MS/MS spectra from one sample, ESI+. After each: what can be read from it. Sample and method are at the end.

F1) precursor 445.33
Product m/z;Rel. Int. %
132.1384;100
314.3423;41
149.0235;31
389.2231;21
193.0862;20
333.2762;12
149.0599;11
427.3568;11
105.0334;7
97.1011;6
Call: Small ions: 132.1384 C7H18NO+, 97.1011 C7H13+. Formula: undetermined. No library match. Retention 2522 s.

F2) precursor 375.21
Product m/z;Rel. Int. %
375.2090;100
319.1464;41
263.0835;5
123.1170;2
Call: Formula: undetermined. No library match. Retention 2387 s.

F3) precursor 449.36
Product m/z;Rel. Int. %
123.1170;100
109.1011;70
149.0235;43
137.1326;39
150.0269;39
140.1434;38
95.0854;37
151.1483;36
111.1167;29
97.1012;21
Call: Small ions: 151.1483 C11H19+, 140.1434 C9H18N+, 137.1326 C10H17+, 123.1170 C9H15+, 111.1167 C8H15+, 109.1011 C8H13+, 97.1012 C7H13+, 95.0854 C7H11+. Formula: undetermined. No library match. Retention 2564 s.

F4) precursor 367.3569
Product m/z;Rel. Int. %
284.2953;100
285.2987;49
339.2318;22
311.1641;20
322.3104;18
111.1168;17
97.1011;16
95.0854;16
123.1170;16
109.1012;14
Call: Small ions: 123.1170 C9H15+, 111.1168 C8H15+, 109.1012 C8H13+, 97.1011 C7H13+, 95.0854 C7H11+. Formula: undetermined. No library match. Retention 2468 s.

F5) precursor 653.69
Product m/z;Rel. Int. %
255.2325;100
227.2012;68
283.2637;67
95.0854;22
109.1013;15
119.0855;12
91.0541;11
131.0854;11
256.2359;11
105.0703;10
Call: Small ions: 131.0854 C10H11+, 119.0855 C9H11+, 109.1013 C8H13+, 105.0703 C8H9+, 95.0854 C7H11+, 91.0541 C7H7+. Formula: undetermined. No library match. Retention 2482 s.

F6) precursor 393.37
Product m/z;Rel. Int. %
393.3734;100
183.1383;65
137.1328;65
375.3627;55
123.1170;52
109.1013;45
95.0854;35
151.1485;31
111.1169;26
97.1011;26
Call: Small ions: 151.1485 C11H19+, 137.1328 C10H17+, 123.1170 C9H15+, 111.1169 C8H15+, 109.1013 C8H13+, 97.1011 C7H13+, 95.0854 C7H11+. Formula: undetermined. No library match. Retention 2655 s.

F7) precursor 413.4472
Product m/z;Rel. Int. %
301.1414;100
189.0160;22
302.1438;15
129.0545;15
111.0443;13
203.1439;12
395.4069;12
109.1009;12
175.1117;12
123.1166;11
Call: Small ions: 123.1166 C9H15+, 111.0443 C6H7O2+, 109.1009 C8H13+. Formula: undetermined. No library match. Retention 2466 s.

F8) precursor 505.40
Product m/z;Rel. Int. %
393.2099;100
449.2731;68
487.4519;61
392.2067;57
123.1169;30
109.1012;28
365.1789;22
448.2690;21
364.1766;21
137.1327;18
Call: Small ions: 137.1327 C10H17+, 123.1169 C9H15+, 109.1012 C8H13+. Formula: undetermined. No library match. Retention 2520 s.

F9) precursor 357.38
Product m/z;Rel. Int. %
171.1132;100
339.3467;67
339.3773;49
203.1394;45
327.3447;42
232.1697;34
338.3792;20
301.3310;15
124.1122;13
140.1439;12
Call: Small ions: 140.1439 C9H18N+, 124.1122 C8H14N+. Formula: undetermined. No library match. Retention 2380 s.

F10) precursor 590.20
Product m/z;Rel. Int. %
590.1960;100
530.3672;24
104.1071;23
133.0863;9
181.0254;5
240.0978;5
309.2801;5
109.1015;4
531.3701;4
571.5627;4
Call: Small ions: 133.0863 C6H13O3+, 109.1015 C8H13+, 104.1071 C5H14NO+. Commonly read as 133.0863 (polyethylene glycol unit), 104.1071 (choline), though other structures fit. Formula: undetermined. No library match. Retention 2417 s.

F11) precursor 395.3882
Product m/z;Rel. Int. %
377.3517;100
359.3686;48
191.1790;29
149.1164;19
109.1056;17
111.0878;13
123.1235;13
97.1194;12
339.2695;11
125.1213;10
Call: Small ions: 149.1164 C7H17O3+. Formula: undetermined. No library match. Retention 2602 s.

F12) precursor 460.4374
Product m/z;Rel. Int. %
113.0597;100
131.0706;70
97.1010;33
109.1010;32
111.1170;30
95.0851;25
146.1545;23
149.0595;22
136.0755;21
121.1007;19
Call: Small ions: 146.1545 C8H20NO+, 131.0706 C6H11O3+, 121.1007 C9H13+, 111.1170 C8H15+, 109.1010 C8H13+, 97.1010 C7H13+, 95.0851 C7H11+. Formula: undetermined. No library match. Retention 2389 s.

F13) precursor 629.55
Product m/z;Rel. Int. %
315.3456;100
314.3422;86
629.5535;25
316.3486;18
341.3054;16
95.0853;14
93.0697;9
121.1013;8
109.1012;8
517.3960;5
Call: Small ions: 121.1013 C9H13+, 109.1012 C8H13+, 95.0853 C7H11+, 93.0697 C7H9+. Formula: undetermined. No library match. Retention 2511 s.

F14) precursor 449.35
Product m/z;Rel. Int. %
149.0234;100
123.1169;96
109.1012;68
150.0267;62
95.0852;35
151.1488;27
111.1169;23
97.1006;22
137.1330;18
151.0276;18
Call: Small ions: 151.1488 C11H19+, 137.1330 C10H17+, 123.1169 C9H15+, 111.1169 C8H15+, 109.1012 C8H13+, 97.1006 C7H13+, 95.0852 C7H11+. Formula: undetermined. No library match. Retention 2629 s.

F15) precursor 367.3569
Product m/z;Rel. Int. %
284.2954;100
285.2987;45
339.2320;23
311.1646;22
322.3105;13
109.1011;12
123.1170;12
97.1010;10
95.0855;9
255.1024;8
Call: Small ions: 123.1170 C9H15+, 109.1011 C8H13+, 97.1010 C7H13+, 95.0855 C7H11+. Formula: undetermined. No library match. Retention 2533 s.

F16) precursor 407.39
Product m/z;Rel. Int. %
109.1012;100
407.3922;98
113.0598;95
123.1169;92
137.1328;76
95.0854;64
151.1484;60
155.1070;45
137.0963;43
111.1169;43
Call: Small ions: 155.1070 C9H15O2+, 151.1484 C11H19+, 137.1328 C10H17+, 137.0963 C9H13O+, 123.1169 C9H15+, 111.1169 C8H15+, 109.1012 C8H13+, 95.0854 C7H11+. Formula: undetermined. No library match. Retention 2703 s.

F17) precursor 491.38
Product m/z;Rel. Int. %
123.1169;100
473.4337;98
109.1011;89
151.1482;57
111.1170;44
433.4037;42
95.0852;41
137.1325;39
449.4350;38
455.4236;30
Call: Small ions: 151.1482 C11H19+, 137.1325 C10H17+, 123.1169 C9H15+, 111.1170 C8H15+, 109.1011 C8H13+, 95.0852 C7H11+. Formula: undetermined. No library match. Retention 2479 s.

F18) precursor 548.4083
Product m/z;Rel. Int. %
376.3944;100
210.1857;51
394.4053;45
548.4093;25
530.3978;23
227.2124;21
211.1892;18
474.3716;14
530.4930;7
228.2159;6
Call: Formula: undetermined. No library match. Retention 2495 s.

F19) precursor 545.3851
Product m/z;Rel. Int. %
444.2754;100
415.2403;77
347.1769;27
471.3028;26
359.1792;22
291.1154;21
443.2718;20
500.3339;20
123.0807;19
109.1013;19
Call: Small ions: 123.0807 C8H11O+, 109.1013 C8H13+. Formula: undetermined. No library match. Retention 2418 s.

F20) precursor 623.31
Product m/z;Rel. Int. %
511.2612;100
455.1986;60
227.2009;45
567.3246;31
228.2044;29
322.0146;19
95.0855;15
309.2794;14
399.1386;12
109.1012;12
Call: Small ions: 109.1012 C8H13+, 95.0855 C7H11+. Formula: undetermined. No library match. Retention 2664 s.

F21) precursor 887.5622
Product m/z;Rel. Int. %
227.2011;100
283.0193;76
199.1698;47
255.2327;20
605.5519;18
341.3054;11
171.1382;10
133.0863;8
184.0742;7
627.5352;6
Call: Small ions: 133.0863 C6H13O3+. Formula: undetermined. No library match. Retention 2456 s.

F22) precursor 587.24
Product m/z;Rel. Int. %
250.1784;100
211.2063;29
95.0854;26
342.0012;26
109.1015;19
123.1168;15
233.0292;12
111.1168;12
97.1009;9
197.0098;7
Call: Small ions: 123.1168 C9H15+, 111.1168 C8H15+, 109.1015 C8H13+, 97.1009 C7H13+, 95.0854 C7H11+. Formula: undetermined. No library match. Retention 2416 s.

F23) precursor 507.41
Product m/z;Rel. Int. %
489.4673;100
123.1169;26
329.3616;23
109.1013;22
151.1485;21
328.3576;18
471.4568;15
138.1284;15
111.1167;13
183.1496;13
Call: Small ions: 151.1485 C11H19+, 138.1284 C9H16N+, 123.1169 C9H15+, 111.1167 C8H15+, 109.1013 C8H13+. Formula: undetermined. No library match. Retention 2659 s.

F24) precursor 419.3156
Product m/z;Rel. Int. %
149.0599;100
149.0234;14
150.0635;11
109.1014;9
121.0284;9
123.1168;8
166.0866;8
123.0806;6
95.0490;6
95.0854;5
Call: Small ions: 123.1168 C9H15+, 109.1014 C8H13+. Formula: undetermined. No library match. Retention 2497 s.

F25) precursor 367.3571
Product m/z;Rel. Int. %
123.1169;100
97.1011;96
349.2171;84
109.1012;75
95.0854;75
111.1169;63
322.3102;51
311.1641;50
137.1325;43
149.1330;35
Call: Small ions: 149.1330 C11H17+, 137.1325 C10H17+, 123.1169 C9H15+, 111.1169 C8H15+, 109.1012 C8H13+, 97.1011 C7H13+, 95.0854 C7H11+. Formula: undetermined. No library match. Retention 2401 s.

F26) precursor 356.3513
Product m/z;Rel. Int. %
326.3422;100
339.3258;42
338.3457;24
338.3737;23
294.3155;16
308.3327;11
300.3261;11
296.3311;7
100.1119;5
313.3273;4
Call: Small ions: 100.1119 C6H14N+. Formula: undetermined. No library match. Retention 2599 s.

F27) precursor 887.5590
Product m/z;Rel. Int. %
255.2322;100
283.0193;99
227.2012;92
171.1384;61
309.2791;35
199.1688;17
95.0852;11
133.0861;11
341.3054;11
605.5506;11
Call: Small ions: 171.1384 C10H19O2+, 95.0852 C7H11+. Formula: undetermined. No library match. Retention 2585 s.

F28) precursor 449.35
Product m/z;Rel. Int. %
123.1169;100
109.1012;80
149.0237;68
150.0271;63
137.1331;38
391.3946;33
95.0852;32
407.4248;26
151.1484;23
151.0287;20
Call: Small ions: 151.1484 C11H19+, 137.1331 C10H17+, 123.1169 C9H15+, 109.1012 C8H13+, 95.0852 C7H11+. Formula: undetermined. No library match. Retention 2691 s.

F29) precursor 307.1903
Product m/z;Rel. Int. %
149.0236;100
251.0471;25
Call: Formula: undetermined. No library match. Retention 2607 s.

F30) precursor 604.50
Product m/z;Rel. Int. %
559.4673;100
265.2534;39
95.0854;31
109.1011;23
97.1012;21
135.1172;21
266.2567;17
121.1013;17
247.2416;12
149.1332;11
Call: Small ions: 149.1332 C11H17+, 135.1172 C10H15+, 121.1013 C9H13+, 109.1011 C8H13+, 97.1012 C7H13+, 95.0854 C7H11+. Formula: undetermined. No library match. Retention 2486 s.

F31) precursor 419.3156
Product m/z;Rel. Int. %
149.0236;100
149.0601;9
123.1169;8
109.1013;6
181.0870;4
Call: Small ions: 123.1169 C9H15+, 109.1013 C8H13+. Formula: undetermined. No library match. Retention 2412 s.

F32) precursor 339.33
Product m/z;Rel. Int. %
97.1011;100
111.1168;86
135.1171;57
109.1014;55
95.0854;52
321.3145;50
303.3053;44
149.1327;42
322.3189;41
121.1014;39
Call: Small ions: 135.1171 C10H15+, 121.1014 C9H13+, 111.1168 C8H15+, 109.1014 C8H13+, 97.1011 C7H13+, 95.0854 C7H11+. Formula: undetermined. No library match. Retention 2554 s.

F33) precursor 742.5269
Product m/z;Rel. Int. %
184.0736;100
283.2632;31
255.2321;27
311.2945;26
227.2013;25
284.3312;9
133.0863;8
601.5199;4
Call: Small ions: 133.0863 C6H13O3+. Formula: undetermined. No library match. Retention 2704 s.

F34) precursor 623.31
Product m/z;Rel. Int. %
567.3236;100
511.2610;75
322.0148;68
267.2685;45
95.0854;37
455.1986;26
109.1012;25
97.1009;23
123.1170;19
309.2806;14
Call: Small ions: 123.1170 C9H15+, 109.1012 C8H13+, 97.1009 C7H13+, 95.0854 C7H11+. Formula: undetermined. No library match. Retention 2728 s.

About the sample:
Organism: Homo sapiens
Acquired on: LTQ Orbitrap Velos
Study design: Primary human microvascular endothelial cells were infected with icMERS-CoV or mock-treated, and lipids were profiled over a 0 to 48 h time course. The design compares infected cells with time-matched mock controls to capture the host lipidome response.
Time: 36 h
Material: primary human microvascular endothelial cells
Extract: MPLEx chloroform phase (lipids)
Treatment: mock infection
Method: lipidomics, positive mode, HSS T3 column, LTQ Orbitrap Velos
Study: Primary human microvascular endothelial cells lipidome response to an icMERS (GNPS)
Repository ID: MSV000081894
